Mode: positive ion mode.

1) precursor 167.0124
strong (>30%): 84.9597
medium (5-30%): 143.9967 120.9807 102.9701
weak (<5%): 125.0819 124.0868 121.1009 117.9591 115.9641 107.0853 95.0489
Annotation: Reads as inorganic or metal-containing ion. RT 405 s.

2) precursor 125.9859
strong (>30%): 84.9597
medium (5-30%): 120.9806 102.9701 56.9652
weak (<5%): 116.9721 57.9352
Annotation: Likely calcium adduct ion: CaC3H4NO2+. RT 404 s.

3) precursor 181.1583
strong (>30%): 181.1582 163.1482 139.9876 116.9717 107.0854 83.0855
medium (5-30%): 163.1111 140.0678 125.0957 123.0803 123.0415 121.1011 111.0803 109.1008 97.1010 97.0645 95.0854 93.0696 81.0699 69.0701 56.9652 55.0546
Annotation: Losses from the precursor: H2O to 163.1482. Assigned ions: 163.1482 C12H19+, 107.0854 C8H11+, 83.0855 C6H11+, 81.0699 C6H9+. The ion is C12H21O+. RT 415 s.

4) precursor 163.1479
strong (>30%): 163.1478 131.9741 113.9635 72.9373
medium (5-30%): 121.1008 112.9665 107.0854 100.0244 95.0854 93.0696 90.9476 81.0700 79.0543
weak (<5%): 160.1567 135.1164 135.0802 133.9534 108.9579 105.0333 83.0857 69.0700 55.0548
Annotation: Losses from the precursor: C3H6 to 121.1008, C4H8 to 107.0854, C5H8 to 95.0854. The ion is C12H19+. This scan alone may not settle the call. Some main peaks are unassigned, so the spectrum may be mixed. RT 416 s.

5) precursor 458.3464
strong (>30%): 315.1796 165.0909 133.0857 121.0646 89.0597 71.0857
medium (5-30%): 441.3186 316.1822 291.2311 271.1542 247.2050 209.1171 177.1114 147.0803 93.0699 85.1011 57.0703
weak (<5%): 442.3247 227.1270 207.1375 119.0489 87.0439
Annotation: Fragment formulas: 315.1796 C16H27O6+, 165.0909 C10H13O2+, 121.0646 C8H9O+, 85.1011 C6H13+, 71.0857 C5H11+, 57.0703 C4H9+. Tentatively CCCCCCCCCc1ccc(OCCOCCOCCOCCOCCO)cc1 or a related isomer (C25H44O6, [M+NH4]+). RT 413 s.
Ranked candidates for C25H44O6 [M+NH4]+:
- CCCCCCC(C)(C)c1ccc(OCCOCCOCCOCCOCCO)cc1: 0.28
- CCCCCCCCCc1ccc(OCCOCCOCCOCCOCCO)cc1: 0.14
- none of these: 0.58

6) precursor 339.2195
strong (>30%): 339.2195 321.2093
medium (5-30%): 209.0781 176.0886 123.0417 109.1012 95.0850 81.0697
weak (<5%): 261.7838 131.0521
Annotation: Losses from the precursor: H2O to 321.2093. By mass alone: 109.1012 C8H13+, 95.0850 C7H11+, 81.0697 C6H9+. Ranked ion formulas (unconfirmed): C16H35O5S+ (63% of fragment height). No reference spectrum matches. RT 414 s.

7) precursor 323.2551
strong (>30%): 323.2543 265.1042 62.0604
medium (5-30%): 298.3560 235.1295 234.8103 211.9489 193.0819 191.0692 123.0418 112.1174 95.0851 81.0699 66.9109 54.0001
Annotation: By mass alone: 95.0851 C7H11+, 81.0699 C6H9+, 62.0604 C2H8NO+. No confident formula. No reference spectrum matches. RT 416 s.

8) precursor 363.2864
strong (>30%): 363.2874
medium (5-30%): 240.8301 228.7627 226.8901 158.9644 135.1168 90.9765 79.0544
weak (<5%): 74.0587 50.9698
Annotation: By mass alone: 135.1168 C10H15+, 79.0544 C6H7+. No confident formula. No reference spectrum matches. RT 419 s.

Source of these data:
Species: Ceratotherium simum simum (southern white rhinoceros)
MS platform: Q Exactive
Study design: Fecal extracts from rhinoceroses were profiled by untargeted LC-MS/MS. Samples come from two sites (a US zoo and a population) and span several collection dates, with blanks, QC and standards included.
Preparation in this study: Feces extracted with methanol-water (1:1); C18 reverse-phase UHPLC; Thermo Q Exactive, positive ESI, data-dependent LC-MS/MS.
Run details: method: C18 reverse phase, positive ESI, Q Exactive; health: healthy; sex: male; extract: methanol-water (1:1); material: feces
Dataset: SD Zoo - Rhino fecal samples 2019
MassIVE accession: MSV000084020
